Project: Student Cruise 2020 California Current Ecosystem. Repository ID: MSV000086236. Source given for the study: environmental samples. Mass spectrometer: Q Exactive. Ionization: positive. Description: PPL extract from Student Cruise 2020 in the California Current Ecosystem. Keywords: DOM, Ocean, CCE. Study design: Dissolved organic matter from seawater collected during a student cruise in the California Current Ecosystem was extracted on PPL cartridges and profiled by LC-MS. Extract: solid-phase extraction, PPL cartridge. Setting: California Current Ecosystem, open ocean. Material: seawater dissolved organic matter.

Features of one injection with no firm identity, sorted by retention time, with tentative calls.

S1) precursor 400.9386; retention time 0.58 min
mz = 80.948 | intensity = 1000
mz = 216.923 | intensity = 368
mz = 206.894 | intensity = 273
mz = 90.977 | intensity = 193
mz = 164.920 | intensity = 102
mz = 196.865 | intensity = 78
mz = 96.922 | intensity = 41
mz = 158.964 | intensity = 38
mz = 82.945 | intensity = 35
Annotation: Reads as inorganic or metal-containing ion.

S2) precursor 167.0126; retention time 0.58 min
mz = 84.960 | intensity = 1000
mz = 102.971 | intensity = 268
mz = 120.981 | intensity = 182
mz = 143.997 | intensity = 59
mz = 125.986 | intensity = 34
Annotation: Reads as inorganic or metal-containing ion.

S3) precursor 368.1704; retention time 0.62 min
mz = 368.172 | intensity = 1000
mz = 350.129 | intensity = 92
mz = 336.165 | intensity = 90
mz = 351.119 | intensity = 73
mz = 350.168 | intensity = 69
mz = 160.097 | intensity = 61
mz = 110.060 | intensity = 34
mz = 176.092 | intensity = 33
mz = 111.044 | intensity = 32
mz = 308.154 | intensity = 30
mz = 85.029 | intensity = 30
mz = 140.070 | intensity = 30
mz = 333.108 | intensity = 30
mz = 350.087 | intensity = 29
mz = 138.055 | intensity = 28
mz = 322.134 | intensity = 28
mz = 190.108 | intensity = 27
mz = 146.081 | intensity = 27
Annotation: Low-mass fragments fit 146.081 C6H12NO3+, 138.055 C7H8NO2+, 111.044 C6H7O2+, 110.060 C6H8NO+, 85.029 C4H5O2+.

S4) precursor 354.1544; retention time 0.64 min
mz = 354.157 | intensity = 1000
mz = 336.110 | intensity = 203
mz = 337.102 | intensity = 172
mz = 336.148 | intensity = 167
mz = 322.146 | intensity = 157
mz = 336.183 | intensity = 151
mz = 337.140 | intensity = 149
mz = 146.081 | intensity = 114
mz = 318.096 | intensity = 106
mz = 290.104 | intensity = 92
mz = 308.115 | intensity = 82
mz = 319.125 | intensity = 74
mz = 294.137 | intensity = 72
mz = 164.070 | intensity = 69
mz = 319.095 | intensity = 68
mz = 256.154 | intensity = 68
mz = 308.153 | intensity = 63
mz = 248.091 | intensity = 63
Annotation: Best ion formula, uncertain: C17H24NO7+.

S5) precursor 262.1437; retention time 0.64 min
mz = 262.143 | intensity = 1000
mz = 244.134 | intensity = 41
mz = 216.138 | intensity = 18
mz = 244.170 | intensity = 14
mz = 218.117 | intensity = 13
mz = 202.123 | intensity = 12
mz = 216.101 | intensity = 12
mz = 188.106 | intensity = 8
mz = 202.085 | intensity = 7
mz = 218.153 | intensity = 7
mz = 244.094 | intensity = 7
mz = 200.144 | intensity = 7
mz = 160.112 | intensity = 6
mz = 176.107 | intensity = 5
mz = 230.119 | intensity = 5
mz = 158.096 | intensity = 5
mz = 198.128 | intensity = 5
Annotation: Best ion formula, uncertain: C15H20NO3+. This spectrum alone may not be enough to confirm it.

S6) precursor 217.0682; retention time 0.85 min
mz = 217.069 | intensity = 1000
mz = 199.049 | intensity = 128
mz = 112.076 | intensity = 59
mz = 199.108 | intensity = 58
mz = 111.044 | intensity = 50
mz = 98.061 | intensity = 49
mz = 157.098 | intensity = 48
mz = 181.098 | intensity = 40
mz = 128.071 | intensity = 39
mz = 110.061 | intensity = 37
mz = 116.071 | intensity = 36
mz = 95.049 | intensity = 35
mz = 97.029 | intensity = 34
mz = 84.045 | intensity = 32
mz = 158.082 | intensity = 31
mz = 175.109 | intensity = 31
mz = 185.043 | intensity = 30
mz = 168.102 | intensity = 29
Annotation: Best ion formula, uncertain: C7H14NaO6+. A better scan would help confirm this.

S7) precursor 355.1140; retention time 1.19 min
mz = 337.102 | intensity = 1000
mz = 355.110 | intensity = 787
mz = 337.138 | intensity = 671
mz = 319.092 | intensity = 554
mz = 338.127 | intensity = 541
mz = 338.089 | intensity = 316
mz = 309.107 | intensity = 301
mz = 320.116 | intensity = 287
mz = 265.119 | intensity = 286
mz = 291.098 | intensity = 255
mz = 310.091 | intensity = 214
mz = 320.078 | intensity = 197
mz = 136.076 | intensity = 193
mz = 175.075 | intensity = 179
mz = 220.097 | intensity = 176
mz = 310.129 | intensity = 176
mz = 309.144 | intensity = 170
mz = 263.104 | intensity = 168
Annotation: Ion C15H19N2O8+, likely [M+H]+ of C15H18N2O8; structure open.

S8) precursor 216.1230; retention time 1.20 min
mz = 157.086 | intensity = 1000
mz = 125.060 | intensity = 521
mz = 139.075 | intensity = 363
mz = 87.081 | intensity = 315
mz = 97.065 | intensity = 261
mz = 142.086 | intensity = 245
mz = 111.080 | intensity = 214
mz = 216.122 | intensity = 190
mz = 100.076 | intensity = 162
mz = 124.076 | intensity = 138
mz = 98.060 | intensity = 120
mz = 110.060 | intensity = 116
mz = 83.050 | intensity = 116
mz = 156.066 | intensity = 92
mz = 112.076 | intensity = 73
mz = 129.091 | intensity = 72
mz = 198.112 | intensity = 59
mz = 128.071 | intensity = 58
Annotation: Ion C10H18NO4+, likely [M+H]+ of C10H17NO4; structure open.
Fragment ions: 83.050 = C5H7O+ (C5H11NO3 lost); 87.081 = C5H11O+ (C5H7NO3 lost); 97.065 = C6H9O+ (C4H9NO3 lost); 98.060 = C5H8NO+ (C5H10O3 lost); 100.076 = C5H10NO+ (C5H8O3 lost); 110.060 = C6H8NO+ (C4H10O3 lost); 111.080 = C7H11O+ (C3H7NO3 lost); 112.076 = C6H10NO+ (C4H8O3 lost); 124.076 = C7H10NO+ (C3H8O3 lost); 125.060 = C7H9O2+ (C3H9NO2 lost); 128.071 = C6H10NO2+ (C4H8O2 lost); 129.091 = C7H13O2+ (C3H5NO2 lost); 139.075 = C8H11O2+ (C2H7NO2 lost); 142.086 = C7H12NO2+ (C3H6O2 lost); 156.066 = C7H10NO3+ (C3H8O lost); 157.086 = C8H13O3+ (C2H5NO lost); 198.112 = C10H16NO3+ (H2O lost); 216.122 = precursor

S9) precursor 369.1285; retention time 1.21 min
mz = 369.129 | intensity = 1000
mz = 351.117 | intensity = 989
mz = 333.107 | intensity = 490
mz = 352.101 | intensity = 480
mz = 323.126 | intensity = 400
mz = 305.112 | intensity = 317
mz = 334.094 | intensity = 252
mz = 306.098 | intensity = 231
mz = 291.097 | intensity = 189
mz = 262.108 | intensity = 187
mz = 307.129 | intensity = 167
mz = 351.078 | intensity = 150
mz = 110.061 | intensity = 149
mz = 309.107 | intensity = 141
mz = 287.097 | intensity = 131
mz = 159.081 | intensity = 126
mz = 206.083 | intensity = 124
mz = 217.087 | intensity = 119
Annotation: Low-mass fragments fit 110.061 C6H8NO+.

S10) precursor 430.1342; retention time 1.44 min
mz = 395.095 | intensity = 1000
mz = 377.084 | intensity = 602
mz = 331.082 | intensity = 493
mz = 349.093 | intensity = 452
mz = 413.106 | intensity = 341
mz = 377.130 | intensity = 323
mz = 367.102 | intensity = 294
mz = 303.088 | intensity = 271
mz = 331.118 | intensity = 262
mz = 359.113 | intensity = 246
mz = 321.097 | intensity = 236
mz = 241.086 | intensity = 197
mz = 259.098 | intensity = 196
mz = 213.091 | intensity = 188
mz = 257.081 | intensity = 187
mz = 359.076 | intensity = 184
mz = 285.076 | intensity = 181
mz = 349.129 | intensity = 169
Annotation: Ion C18H24NO11+, likely [M+NH4]+ of C18H20O11; structure open.
Fragment ions: 213.091 = C14H13O2+; 241.086 = C15H13O3+ (C3H11NO8 lost); 257.081 = C15H13O4+ (C3H11NO7 lost); 259.098 = C15H15O4+ (C3H9NO7 lost); 285.076 = C16H13O5+ (C2H11NO6 lost); 303.088 = C16H15O6+ (C2H9NO5 lost); 321.097 = C16H17O7+ (C2H7NO4 lost); 331.082 = C17H15O7+ (CH9NO4 lost); 349.093 = C17H17O8+ (CH7NO3 lost)

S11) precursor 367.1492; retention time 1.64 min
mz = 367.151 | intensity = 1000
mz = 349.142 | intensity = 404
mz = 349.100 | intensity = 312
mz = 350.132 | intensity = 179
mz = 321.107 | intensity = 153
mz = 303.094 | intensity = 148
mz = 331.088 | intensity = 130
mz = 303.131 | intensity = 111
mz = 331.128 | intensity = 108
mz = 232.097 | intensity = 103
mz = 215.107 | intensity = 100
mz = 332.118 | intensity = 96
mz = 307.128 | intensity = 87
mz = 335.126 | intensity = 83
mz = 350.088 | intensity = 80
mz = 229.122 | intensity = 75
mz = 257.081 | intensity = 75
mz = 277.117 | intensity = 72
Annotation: Losses from the precursor: 2 H2O to 331.128.

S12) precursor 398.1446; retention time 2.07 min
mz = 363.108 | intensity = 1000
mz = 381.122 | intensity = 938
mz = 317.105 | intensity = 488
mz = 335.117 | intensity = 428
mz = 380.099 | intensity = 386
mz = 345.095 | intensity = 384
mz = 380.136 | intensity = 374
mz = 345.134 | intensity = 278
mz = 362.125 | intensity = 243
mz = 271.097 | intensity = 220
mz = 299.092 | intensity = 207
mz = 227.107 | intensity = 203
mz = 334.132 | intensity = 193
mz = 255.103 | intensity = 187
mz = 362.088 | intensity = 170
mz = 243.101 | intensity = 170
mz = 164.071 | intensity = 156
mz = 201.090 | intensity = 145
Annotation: The ion is C18H24NO9+. A better scan would help confirm this.

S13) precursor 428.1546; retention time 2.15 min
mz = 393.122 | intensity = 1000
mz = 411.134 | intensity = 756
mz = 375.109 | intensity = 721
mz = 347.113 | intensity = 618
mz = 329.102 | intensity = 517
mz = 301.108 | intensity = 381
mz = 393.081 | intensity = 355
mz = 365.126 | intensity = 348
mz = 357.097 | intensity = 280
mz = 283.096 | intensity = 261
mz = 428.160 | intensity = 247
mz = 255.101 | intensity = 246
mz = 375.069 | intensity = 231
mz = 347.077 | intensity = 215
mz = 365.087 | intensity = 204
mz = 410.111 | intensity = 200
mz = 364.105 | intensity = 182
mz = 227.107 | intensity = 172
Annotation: Ion C19H26NO10+, likely [M+NH4]+ of C19H22O10; structure open.
Fragment ions: 227.107 = C15H15O2+; 255.101 = C16H15O3+ (C3H11NO7 lost); 283.096 = C17H15O4+ (C2H11NO6 lost); 301.108 = C17H17O5+ (C2H9NO5 lost); 329.102 = C18H17O6+ (CH9NO4 lost); 347.077 = C17H15O8+ (C2H11NO2 lost); 347.113 = C18H19O7+ (CH7NO3 lost); 357.097 = C19H17O7+ (H9NO3 lost); 364.105 = C17H18NO8+ (C2H8O2 lost); 365.087 = C17H17O9+ (C2H9NO lost); 375.109 = C19H19O8+ (2 H2O + NH3 lost); 428.160 = precursor

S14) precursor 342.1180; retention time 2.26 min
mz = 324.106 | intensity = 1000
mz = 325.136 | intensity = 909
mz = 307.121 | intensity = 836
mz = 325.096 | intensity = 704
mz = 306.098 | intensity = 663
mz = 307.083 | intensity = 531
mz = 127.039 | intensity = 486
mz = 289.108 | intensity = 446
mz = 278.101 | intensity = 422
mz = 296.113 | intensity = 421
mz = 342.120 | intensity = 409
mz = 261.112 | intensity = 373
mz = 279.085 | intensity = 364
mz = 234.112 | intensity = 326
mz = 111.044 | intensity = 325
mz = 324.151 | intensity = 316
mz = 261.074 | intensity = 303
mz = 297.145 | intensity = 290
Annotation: Ion C15H20NO8+, likely [M+H]+ of C15H19NO8; structure open.
Fragment ions: 111.044 = C6H7O2+; 127.039 = C6H7O3+; 234.112 = C13H16NO3+ (C2H4O5 lost); 296.113 = C14H18NO6+ (CH2O2 lost); 306.098 = C15H16NO6+ (2 H2O lost); 342.120 = precursor

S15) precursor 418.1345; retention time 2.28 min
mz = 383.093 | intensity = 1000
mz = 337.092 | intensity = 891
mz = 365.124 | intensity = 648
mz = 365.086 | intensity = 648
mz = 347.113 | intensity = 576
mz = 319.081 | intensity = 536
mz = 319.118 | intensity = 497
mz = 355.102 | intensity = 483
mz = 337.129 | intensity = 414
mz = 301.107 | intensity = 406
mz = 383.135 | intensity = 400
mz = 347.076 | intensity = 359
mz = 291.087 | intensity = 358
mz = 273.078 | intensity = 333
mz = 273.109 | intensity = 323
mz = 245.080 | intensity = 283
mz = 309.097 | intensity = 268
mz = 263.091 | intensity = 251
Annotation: Best ion formula, uncertain: C17H24NO11+.

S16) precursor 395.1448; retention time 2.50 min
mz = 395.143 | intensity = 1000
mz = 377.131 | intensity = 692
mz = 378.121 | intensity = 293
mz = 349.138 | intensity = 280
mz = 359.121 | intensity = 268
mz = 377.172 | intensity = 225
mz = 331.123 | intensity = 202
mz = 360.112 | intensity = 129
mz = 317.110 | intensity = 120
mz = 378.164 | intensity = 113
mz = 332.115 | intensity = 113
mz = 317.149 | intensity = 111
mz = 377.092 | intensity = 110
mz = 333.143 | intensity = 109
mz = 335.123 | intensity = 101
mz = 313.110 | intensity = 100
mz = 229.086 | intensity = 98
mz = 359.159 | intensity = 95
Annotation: No confident match or formula.

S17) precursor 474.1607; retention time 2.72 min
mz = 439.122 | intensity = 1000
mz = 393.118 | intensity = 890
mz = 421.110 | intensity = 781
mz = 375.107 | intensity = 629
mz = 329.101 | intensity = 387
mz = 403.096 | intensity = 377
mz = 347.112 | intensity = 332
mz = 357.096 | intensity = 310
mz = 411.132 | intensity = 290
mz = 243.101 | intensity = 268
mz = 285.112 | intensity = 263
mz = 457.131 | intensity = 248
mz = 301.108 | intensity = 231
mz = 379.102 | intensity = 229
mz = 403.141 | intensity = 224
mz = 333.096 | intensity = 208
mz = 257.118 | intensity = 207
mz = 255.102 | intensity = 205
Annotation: Ion C20H28NO12+, likely [M+NH4]+ of C20H24O12; structure open.

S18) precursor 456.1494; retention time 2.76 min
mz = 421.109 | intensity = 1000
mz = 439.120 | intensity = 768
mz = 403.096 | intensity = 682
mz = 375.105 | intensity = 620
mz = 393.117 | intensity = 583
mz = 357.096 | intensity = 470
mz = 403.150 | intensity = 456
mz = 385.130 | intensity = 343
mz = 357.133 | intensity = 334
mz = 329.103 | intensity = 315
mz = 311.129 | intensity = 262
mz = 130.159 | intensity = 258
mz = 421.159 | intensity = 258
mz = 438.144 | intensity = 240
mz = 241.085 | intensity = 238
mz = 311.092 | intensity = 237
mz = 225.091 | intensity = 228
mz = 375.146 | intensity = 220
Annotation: Best ion formula, uncertain: C20H26NO11+.

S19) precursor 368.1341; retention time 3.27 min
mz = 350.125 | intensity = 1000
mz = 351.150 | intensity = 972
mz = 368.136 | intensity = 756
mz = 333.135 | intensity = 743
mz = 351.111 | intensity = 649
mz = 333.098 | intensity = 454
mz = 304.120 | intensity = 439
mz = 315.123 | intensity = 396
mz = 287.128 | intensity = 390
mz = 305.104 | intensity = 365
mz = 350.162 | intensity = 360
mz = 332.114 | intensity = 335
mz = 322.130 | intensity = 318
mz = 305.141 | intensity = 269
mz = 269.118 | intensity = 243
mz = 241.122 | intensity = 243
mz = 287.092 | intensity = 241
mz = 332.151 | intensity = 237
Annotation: Best ion formula, uncertain: C17H22NO8+.
Fragment ions: 287.092 = C16H15O5+ (CH7NO3 lost); 304.120 = C16H18NO5+ (CH2O2 + H2O lost); 305.104 = C16H17O6+ (CH5NO2 lost); 322.130 = C16H20NO6+ (CH2O2 lost); 332.114 = C17H18NO6+ (2 H2O lost); 333.098 = C17H17O7+ (H2O + NH3 lost); 350.125 = C17H20NO7+ (H2O lost); 368.136 = precursor

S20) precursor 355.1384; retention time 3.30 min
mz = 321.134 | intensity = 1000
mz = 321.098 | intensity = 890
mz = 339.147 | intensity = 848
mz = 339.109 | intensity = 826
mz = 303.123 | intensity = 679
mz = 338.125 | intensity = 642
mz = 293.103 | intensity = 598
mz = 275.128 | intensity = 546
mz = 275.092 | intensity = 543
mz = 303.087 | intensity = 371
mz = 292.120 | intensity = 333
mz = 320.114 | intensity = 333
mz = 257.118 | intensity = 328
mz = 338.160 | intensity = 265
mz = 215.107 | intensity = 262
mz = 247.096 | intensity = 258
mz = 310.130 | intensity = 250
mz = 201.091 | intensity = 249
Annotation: Ion C17H23O8+, likely [M+H]+ of C17H22O8; structure open.
Fragment ions: 201.091 = C13H13O2+ (C4H10O6 lost); 215.107 = C14H15O2+ (C3H8O6 lost); 257.118 = C16H17O3+ (CH6O5 lost); 275.092 = C15H15O5+ (C2H8O3 lost); 275.128 = C16H19O4+ (CH4O4 lost); 293.103 = C15H17O6+ (C2H6O2 lost); 303.087 = C16H15O6+ (CH8O2 lost); 321.098 = C16H17O7+ (CH6O lost); 339.109 = C16H19O8+ (CH4 lost)

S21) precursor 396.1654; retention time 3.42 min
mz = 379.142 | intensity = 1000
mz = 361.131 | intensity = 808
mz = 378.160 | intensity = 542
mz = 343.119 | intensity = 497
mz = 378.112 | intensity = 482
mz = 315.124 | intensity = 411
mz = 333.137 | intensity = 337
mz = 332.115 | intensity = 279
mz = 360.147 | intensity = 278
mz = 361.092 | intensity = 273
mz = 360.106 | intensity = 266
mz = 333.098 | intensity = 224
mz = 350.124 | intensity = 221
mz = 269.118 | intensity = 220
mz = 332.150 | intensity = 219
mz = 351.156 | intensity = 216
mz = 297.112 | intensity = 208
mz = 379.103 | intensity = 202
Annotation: Losses from the precursor: H2O + NH3 to 361.131, 2 H2O to 360.147, C2H6O to 350.124, CH2O2 + H2O to 332.150.

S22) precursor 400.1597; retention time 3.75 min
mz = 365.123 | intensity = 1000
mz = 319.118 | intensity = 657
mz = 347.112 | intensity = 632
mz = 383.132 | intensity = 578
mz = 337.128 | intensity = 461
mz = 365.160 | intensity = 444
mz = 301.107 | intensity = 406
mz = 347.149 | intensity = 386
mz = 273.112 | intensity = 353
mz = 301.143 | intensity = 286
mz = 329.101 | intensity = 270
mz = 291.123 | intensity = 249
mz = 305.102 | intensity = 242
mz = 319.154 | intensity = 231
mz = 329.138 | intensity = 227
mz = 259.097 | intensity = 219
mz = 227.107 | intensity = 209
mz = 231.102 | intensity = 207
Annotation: Ion C18H26NO9+, likely [M+NH4]+ of C18H22O9; structure open.
Fragment ions: 227.107 = C15H15O2+ (C3H11NO7 lost); 231.102 = C14H15O3+ (C4H11NO6 lost); 259.097 = C15H15O4+ (C3H11NO5 lost); 273.112 = C16H17O4+ (C2H9NO5 lost); 291.123 = C16H19O5+ (C2H7NO4 lost); 305.102 = C16H17O6+ (C2H9NO3 lost); 319.118 = C17H19O6+ (CH7NO3 lost); 337.128 = C17H21O7+ (CH5NO2 lost)

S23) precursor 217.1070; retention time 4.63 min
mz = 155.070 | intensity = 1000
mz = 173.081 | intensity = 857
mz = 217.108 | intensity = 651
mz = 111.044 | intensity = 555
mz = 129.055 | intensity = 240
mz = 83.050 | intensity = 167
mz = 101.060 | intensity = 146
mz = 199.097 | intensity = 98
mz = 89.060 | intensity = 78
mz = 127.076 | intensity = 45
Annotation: Tentatively Lactone G (AA-DEG), O=C1CCCCC(=O)OCCOCCO1 (C10H16O5, [M+H]+).
Fragment ions: 83.050 = C5H7O+ (C5H10O4 lost); 89.060 = C4H9O2+ (C6H8O3 lost); 101.060 = C5H9O2+ (C5H8O3 lost); 111.044 = C6H7O2+ (C4H10O3 lost); 127.076 = C7H11O2+ (C3H6O3 lost); 129.055 = C6H9O3+ (C4H8O2 lost); 155.070 = C8H11O3+ (C2H6O2 lost); 173.081 = C8H13O4+ (C2H4O lost); 199.097 = C10H15O4+ (H2O lost); 217.108 = precursor
Ranked candidates for C10H16O5 [M+H]+: Lactone G (AA-DEG), O=C1CCCCC(=O)OCCOCCO1, p=63%; none of these, p=37%

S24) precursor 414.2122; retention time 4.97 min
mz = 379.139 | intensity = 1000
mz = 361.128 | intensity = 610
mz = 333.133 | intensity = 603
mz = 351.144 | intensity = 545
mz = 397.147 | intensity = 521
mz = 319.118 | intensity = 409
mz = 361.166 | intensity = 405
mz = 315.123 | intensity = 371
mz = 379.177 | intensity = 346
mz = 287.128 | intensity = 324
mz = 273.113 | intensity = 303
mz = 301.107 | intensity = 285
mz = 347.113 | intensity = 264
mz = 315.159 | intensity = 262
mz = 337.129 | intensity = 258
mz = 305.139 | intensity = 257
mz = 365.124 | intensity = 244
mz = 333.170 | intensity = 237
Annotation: Ion C20H32NO8+, likely [M+NH4]+ of C20H28O8; structure open.
Fragment ions: 287.128 = C17H19O4+ (C3H13NO4 lost); 301.107 = C17H17O5+ (C3H15NO3 lost); 305.139 = C17H21O5+ (C3H11NO3 lost); 315.123 = C18H19O5+ (C2H13NO3 lost); 315.159 = C19H23O4+ (CH9NO4 lost); 319.118 = C17H19O6+ (C3H13NO2 lost); 333.133 = C18H21O6+ (C2H11NO2 lost); 333.170 = C19H25O5+ (CH7NO3 lost); 337.129 = C17H21O7+ (C3H11NO lost); 351.144 = C18H23O7+ (C2H9NO lost); 361.166 = C20H25O6+ (2 H2O + NH3 lost); 379.177 = C20H27O7+ (H2O + NH3 lost)

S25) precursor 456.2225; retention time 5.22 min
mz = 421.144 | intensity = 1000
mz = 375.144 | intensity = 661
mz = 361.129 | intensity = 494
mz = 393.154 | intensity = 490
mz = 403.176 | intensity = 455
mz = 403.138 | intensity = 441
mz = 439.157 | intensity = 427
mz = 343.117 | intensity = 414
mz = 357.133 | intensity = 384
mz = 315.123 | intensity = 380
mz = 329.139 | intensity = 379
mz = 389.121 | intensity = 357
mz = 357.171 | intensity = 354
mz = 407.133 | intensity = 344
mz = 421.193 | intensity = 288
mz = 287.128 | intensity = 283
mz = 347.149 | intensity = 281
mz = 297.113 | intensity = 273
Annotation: Ion C22H34NO9+, likely [M+NH4]+ of C22H30O9; structure open. Some main peaks are unassigned, so the spectrum may be mixed.
